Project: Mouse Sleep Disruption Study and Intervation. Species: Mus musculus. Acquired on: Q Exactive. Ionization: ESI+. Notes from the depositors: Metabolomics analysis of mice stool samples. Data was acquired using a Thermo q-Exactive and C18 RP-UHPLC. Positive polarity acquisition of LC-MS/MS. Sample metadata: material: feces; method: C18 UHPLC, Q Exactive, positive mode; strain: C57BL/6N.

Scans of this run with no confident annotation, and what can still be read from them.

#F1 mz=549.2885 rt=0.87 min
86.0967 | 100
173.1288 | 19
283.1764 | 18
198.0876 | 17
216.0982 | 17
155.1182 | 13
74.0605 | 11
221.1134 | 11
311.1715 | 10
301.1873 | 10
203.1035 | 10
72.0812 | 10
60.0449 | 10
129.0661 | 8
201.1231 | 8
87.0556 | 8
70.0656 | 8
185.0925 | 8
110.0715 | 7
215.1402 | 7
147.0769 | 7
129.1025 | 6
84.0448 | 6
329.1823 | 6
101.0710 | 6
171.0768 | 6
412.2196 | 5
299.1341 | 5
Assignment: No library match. No formula scored well. By mass alone: 155.1182 C8H15N2O+, 129.0661 C5H9N2O2+, 101.0710 C4H9N2O+, 87.0556 C3H7N2O+, 86.0967 C5H12N+, 84.0448 C4H6NO+, 74.0605 C3H8NO+, 72.0812 C4H10N+, 70.0656 C4H8N+, 60.0449 C2H6NO+. Possible markers: 86.0967 (leucine or isoleucine immonium).

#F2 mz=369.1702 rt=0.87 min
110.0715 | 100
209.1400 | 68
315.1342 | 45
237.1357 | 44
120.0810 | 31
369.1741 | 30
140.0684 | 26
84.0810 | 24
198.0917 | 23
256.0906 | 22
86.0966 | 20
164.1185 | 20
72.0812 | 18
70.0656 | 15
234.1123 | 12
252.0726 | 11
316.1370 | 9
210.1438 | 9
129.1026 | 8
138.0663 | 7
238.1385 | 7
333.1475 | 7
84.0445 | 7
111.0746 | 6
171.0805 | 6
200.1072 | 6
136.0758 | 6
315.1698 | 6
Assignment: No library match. No formula scored well. By mass alone: 86.0966 C5H12N+, 84.0810 C5H10N+, 84.0445 C4H6NO+, 72.0812 C4H10N+, 70.0656 C4H8N+. Possible markers: 86.0966 (leucine or isoleucine immonium), 84.0810 (lysine or pipecolate immonium), 70.0656 (proline immonium).

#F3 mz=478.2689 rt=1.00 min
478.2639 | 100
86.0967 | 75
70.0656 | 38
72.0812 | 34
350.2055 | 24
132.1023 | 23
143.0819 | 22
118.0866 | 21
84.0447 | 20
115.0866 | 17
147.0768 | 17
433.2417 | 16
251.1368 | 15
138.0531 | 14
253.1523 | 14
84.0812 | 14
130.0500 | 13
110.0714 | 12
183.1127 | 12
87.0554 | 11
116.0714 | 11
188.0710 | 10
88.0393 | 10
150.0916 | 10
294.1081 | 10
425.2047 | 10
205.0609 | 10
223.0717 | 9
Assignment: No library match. No formula scored well. By mass alone: 132.1023 C6H14NO2+, 130.0500 C5H8NO3+, 118.0866 C5H12NO2+, 116.0714 C5H10NO2+, 115.0866 C5H11N2O+, 88.0393 C3H6NO2+, 87.0554 C3H7N2O+, 86.0967 C5H12N+, 84.0812 C5H10N+, 84.0447 C4H6NO+, 72.0812 C4H10N+, 70.0656 C4H8N+. Possible markers: 86.0967 (leucine or isoleucine immonium), 84.0812 (lysine or pipecolate immonium), 84.0447 (glutamate or glutamine fragment).

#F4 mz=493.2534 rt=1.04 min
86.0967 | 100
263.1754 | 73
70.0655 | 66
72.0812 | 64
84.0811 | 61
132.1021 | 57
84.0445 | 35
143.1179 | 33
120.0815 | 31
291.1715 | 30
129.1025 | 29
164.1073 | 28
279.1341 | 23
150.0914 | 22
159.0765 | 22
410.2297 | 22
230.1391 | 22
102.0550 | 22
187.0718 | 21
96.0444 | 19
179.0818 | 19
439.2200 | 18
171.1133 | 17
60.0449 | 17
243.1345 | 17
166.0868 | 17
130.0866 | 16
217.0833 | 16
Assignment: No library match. Candidate ion formulas, none certain: C25H37N2O8+, score 0.10. Losses from the precursor: 3 H2O to 439.2200. By mass alone: 159.0765 C6H11N2O3+, 130.0866 C6H12NO2+, 102.0550 C4H8NO2+, 86.0967 C5H12N+, 84.0811 C5H10N+, 84.0445 C4H6NO+, 72.0812 C4H10N+, 70.0655 C4H8N+, 60.0449 C2H6NO+. Possible markers: 86.0967 (leucine or isoleucine immonium), 84.0811 (lysine or pipecolate immonium), 84.0445 (glutamate or glutamine fragment).

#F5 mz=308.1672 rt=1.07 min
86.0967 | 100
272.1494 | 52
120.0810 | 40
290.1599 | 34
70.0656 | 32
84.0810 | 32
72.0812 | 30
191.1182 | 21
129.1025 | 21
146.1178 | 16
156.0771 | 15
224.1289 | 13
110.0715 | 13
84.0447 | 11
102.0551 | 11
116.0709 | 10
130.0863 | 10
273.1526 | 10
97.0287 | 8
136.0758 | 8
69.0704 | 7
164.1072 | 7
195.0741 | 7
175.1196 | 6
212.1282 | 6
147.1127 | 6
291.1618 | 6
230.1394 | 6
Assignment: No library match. No formula scored well. By mass alone: 116.0709 C5H10NO2+, 102.0551 C4H8NO2+, 97.0287 C5H5O2+, 86.0967 C5H12N+, 84.0810 C5H10N+, 84.0447 C4H6NO+, 72.0812 C4H10N+, 70.0656 C4H8N+, 69.0704 C5H9+. Possible markers: 86.0967 (leucine or isoleucine immonium), 84.0810 (lysine or pipecolate immonium), 70.0656 (proline immonium).

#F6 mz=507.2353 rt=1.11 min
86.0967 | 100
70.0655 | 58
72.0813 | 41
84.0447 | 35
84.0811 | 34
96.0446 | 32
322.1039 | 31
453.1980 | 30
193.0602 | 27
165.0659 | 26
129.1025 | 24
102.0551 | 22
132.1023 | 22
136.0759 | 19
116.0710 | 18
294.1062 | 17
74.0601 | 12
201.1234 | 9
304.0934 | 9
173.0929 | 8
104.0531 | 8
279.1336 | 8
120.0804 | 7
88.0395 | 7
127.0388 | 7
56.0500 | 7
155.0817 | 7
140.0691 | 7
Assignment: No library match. No formula scored well. By mass alone: 132.1023 C6H14NO2+, 116.0710 C5H10NO2+, 102.0551 C4H8NO2+, 96.0446 C5H6NO+, 88.0395 C3H6NO2+, 86.0967 C5H12N+, 84.0811 C5H10N+, 84.0447 C4H6NO+, 74.0601 C3H8NO+, 72.0813 C4H10N+, 70.0655 C4H8N+, 56.0500 C3H6N+. Possible markers: 86.0967 (leucine or isoleucine immonium), 84.0811 (lysine or pipecolate immonium), 84.0447 (glutamate or glutamine fragment).

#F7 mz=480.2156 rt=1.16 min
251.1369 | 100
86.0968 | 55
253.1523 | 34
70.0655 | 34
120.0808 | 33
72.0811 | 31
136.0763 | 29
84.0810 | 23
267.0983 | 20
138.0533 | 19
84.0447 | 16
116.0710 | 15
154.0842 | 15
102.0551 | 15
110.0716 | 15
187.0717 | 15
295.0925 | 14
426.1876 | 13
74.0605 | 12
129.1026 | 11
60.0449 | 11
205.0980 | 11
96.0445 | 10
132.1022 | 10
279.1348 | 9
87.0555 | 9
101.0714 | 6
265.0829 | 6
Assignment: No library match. No formula scored well. By mass alone: 136.0763 C8H10NO+, 132.1022 C6H14NO2+, 116.0710 C5H10NO2+, 102.0551 C4H8NO2+, 101.0714 C4H9N2O+, 87.0555 C3H7N2O+, 86.0968 C5H12N+, 84.0810 C5H10N+, 84.0447 C4H6NO+, 74.0605 C3H8NO+, 72.0811 C4H10N+, 70.0655 C4H8N+, 60.0449 C2H6NO+. Possible markers: 136.0763 (tyrosine immonium), 86.0968 (leucine or isoleucine immonium), 84.0810 (lysine or pipecolate immonium).

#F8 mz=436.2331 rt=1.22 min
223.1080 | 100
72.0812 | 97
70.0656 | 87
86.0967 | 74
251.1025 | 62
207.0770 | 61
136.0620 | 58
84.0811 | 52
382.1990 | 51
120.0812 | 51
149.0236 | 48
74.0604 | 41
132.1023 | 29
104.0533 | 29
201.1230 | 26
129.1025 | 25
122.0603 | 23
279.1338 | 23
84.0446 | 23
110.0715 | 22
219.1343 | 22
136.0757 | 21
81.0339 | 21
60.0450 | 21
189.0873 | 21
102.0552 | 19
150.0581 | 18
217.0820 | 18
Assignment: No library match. No formula scored well. By mass alone: 132.1023 C6H14NO2+, 122.0603 C7H8NO+, 102.0552 C4H8NO2+, 86.0967 C5H12N+, 84.0811 C5H10N+, 84.0446 C4H6NO+, 81.0339 C5H5O+, 74.0604 C3H8NO+, 72.0812 C4H10N+, 70.0656 C4H8N+, 60.0450 C2H6NO+. Possible markers: 86.0967 (leucine or isoleucine immonium), 84.0811 (lysine or pipecolate immonium), 84.0446 (glutamate or glutamine fragment).

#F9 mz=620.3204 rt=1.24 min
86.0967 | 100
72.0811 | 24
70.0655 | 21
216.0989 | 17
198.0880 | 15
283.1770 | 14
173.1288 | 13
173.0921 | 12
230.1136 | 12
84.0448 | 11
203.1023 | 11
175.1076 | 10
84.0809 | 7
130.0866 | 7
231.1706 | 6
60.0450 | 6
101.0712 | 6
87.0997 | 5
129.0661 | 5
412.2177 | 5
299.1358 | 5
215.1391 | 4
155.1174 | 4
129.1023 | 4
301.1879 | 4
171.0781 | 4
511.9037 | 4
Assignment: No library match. No formula scored well. By mass alone: 173.0921 C7H13N2O3+, 130.0866 C6H12NO2+, 129.0661 C5H9N2O2+, 101.0712 C4H9N2O+, 86.0967 C5H12N+, 84.0809 C5H10N+, 84.0448 C4H6NO+, 72.0811 C4H10N+, 70.0655 C4H8N+, 60.0450 C2H6NO+. Possible markers: 86.0967 (leucine or isoleucine immonium), 70.0655 (proline immonium).

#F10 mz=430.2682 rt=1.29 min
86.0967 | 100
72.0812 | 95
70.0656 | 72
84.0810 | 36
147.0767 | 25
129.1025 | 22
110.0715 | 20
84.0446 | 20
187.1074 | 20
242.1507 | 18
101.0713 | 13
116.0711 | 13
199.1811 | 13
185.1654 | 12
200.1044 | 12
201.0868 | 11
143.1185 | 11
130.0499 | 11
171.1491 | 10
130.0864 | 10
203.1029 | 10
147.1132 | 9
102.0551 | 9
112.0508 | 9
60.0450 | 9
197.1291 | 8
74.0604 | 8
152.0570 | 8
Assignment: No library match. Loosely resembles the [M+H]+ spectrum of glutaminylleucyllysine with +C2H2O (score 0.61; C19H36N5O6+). No formula scored well. By mass alone: 147.0767 C5H11N2O3+, 143.1185 C7H15N2O+, 130.0499 C5H8NO3+, 116.0711 C5H10NO2+, 102.0551 C4H8NO2+, 101.0713 C4H9N2O+, 86.0967 C5H12N+, 84.0810 C5H10N+, 84.0446 C4H6NO+, 74.0604 C3H8NO+, 72.0812 C4H10N+, 70.0656 C4H8N+, 60.0450 C2H6NO+. Possible markers: 86.0967 (leucine or isoleucine immonium), 84.0810 (lysine or pipecolate immonium), 84.0446 (glutamate or glutamine fragment).

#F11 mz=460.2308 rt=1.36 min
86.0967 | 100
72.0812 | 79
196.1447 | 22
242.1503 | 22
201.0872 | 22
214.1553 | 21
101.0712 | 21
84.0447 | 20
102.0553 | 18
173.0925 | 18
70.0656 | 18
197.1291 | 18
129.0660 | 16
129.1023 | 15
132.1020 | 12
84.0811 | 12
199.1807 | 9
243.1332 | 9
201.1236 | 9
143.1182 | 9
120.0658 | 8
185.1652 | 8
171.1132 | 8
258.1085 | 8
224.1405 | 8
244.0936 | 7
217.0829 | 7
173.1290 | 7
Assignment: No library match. No formula scored well. By mass alone: 143.1182 C7H15N2O+, 129.0660 C5H9N2O2+, 102.0553 C4H8NO2+, 101.0712 C4H9N2O+, 86.0967 C5H12N+, 84.0811 C5H10N+, 84.0447 C4H6NO+, 72.0812 C4H10N+, 70.0656 C4H8N+. Possible markers: 86.0967 (leucine or isoleucine immonium), 84.0447 (glutamate or glutamine fragment), 70.0656 (proline immonium).

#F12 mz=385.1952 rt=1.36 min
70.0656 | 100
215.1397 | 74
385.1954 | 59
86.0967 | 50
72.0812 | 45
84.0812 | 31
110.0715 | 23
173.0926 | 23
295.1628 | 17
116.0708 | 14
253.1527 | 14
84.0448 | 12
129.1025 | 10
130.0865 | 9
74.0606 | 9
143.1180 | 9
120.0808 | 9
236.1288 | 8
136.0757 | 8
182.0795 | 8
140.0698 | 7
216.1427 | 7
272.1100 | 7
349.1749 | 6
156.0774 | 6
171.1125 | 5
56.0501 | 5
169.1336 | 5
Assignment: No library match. No formula scored well. Losses from the precursor: C5H8O4 to 253.1527. By mass alone: 116.0708 C5H10NO2+, 86.0967 C5H12N+, 84.0812 C5H10N+, 84.0448 C4H6NO+, 74.0606 C3H8NO+, 72.0812 C4H10N+, 70.0656 C4H8N+. Possible markers: 86.0967 (leucine or isoleucine immonium), 84.0812 (lysine or pipecolate immonium), 70.0656 (proline immonium).

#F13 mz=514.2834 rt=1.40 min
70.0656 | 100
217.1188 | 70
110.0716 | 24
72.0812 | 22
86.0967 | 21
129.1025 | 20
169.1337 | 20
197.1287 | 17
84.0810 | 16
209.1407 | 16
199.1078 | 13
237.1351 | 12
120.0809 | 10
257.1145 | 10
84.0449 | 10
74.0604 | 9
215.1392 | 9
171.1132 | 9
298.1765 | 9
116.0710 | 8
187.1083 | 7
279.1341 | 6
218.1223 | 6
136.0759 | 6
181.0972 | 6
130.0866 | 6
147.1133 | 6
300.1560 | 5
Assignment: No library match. No formula scored well. By mass alone: 130.0866 C6H12NO2+, 116.0710 C5H10NO2+, 86.0967 C5H12N+, 84.0810 C5H10N+, 84.0449 C4H6NO+, 74.0604 C3H8NO+, 72.0812 C4H10N+, 70.0656 C4H8N+. Possible markers: 86.0967 (leucine or isoleucine immonium), 84.0810 (lysine or pipecolate immonium), 70.0656 (proline immonium).

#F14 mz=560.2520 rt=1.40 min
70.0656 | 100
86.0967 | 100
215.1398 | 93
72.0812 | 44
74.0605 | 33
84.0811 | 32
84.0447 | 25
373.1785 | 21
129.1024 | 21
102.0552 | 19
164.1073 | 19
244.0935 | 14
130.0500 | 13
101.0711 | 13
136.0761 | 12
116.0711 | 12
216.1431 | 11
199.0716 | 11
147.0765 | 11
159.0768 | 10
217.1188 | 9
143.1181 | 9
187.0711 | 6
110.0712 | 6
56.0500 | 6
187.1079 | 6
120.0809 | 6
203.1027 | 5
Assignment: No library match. No formula scored well. By mass alone: 147.0765 C5H11N2O3+, 136.0761 C8H10NO+, 130.0500 C5H8NO3+, 116.0711 C5H10NO2+, 110.0712 C5H8N3+, 102.0552 C4H8NO2+, 101.0711 C4H9N2O+, 86.0967 C5H12N+, 84.0811 C5H10N+, 84.0447 C4H6NO+, 74.0605 C3H8NO+, 72.0812 C4H10N+, 70.0656 C4H8N+, 56.0500 C3H6N+. Possible markers: 86.0967 (leucine or isoleucine immonium), 84.0811 (lysine or pipecolate immonium), 84.0447 (glutamate or glutamine fragment).

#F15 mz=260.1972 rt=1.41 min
188.0709 | 100
142.0324 | 87
86.0967 | 83 "C5H12N+"
84.0811 | 67 "C5H10N+"
120.0810 | 65
146.0603 | 49
129.1025 | 45
72.0812 | 34 "C4H10N+"
70.0656 | 33 "C4H8N+"
147.1132 | 28 "C6H15N2O2+"
241.0641 | 25
132.1022 | 22 "C6H14NO2+"
130.0866 | 21 "C6H12NO2+"
197.1288 | 20 "C10H17N2O2+"
132.0810 | 19 "C9H10N+"
84.0447 | 19 "C4H6NO+"
260.1971 | 16 "C12H26N3O3+ precursor"
243.1348 | 15
136.0759 | 14 "C8H10NO+"
170.0274 | 13
232.0724 | 11
143.0359 | 8
69.0702 | 8 "C5H9+"
116.0713 | 8 "C5H10NO2+"
102.0553 | 7 "C4H8NO2+"
130.0500 | 7 "C5H8NO3+"
110.0716 | 6 "C5H8N3+"
215.1190 | 6
Assignment: Ion C12H26N3O3+, likely [M+H]+ of C12H25N3O3; structure open.

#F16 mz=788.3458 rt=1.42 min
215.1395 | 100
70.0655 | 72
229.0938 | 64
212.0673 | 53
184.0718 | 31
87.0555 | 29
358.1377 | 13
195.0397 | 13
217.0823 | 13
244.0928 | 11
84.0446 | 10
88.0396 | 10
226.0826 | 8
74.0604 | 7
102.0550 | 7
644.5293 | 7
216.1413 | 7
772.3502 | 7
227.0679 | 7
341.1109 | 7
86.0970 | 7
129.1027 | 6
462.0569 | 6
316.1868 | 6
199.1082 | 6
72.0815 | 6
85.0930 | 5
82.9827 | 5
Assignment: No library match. No formula scored well. By mass alone: 102.0550 C4H8NO2+, 88.0396 C3H6NO2+, 87.0555 C3H7N2O+, 86.0970 C5H12N+, 84.0446 C4H6NO+, 74.0604 C3H8NO+, 72.0815 C4H10N+, 70.0655 C4H8N+. Possible markers: 70.0655 (proline immonium).

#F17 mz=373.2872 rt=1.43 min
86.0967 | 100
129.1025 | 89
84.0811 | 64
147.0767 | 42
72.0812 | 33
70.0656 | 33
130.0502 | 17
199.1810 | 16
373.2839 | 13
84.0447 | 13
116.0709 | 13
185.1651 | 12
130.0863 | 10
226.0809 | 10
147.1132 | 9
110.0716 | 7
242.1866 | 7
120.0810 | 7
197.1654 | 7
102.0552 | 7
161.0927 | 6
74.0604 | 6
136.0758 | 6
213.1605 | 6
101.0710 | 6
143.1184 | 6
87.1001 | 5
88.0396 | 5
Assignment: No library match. No formula scored well. By mass alone: 147.0767 C5H11N2O3+, 143.1184 C7H15N2O+, 130.0502 C5H8NO3+, 116.0709 C5H10NO2+, 102.0552 C4H8NO2+, 101.0710 C4H9N2O+, 88.0396 C3H6NO2+, 86.0967 C5H12N+, 84.0811 C5H10N+, 84.0447 C4H6NO+, 74.0604 C3H8NO+, 72.0812 C4H10N+, 70.0656 C4H8N+. Possible markers: 86.0967 (leucine or isoleucine immonium), 84.0811 (lysine or pipecolate immonium), 70.0656 (proline immonium).

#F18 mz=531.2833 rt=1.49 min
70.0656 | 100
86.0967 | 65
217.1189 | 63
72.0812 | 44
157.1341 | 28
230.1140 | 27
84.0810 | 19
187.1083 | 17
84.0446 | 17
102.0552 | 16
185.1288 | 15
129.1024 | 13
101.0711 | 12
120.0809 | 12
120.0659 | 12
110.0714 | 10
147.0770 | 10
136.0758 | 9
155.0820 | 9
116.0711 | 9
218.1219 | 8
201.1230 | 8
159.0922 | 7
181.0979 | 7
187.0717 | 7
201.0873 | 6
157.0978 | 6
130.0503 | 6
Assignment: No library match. Candidate ion formulas, none certain: C25H44N2O8P+, score 0.11. By mass alone: 159.0922 C10H11N2+, 157.1341 C8H17N2O+, 130.0503 C5H8NO3+, 116.0711 C5H10NO2+, 102.0552 C4H8NO2+, 101.0711 C4H9N2O+, 86.0967 C5H12N+, 84.0810 C5H10N+, 84.0446 C4H6NO+, 72.0812 C4H10N+, 70.0656 C4H8N+. Possible markers: 86.0967 (leucine or isoleucine immonium), 84.0810 (lysine or pipecolate immonium), 84.0446 (glutamate or glutamine fragment).

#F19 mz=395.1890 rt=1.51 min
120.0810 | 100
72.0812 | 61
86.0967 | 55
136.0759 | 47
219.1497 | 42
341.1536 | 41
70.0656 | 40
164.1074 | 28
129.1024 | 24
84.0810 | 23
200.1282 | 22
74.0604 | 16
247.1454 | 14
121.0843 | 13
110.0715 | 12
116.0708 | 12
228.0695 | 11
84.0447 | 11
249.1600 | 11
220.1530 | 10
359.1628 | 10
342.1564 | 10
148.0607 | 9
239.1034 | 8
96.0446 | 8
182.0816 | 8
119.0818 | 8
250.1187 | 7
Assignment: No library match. No formula scored well. By mass alone: 164.1074 C10H14NO+, 116.0708 C5H10NO2+, 86.0967 C5H12N+, 84.0810 C5H10N+, 84.0447 C4H6NO+, 74.0604 C3H8NO+, 72.0812 C4H10N+, 70.0656 C4H8N+. Possible markers: 86.0967 (leucine or isoleucine immonium), 84.0810 (lysine or pipecolate immonium), 70.0656 (proline immonium).
